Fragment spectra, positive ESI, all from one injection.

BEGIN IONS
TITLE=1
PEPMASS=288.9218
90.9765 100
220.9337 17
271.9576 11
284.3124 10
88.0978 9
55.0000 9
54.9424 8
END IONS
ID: Reads as inorganic or metal-containing ion. Estimated probability 0.65. It comes off at 147 s.

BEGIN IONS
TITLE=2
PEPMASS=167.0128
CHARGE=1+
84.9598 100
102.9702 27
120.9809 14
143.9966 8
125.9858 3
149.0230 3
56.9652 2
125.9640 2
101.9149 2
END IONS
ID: Reads as inorganic or metal-containing ion. Estimated probability 0.80. It comes off at 148 s.

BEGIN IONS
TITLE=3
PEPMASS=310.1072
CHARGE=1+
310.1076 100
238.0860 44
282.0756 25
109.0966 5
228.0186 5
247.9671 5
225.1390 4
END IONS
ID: Ion formula probably C18H16NO4+. Estimated probability 0.67. It comes off at 152 s.
Candidates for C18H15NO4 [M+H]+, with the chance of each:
- 29% ethyl 4-(1,3-dioxo-4H-isoquinolin-2-yl)benzoate, CCOC(=O)c1ccc(N2C(=O)Cc3ccccc3C2=O)cc1
- 71% not listed
Peak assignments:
- m/z 238.0860 C15H12NO2+ (loss of C3H4O2)
- m/z 282.0756 C16H12NO4+ (loss of C2H4)
- m/z 310.1076 C18H16NO4+ (precursor)

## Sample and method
Instrument: Q Exactive
Run type: pooled QC
Method: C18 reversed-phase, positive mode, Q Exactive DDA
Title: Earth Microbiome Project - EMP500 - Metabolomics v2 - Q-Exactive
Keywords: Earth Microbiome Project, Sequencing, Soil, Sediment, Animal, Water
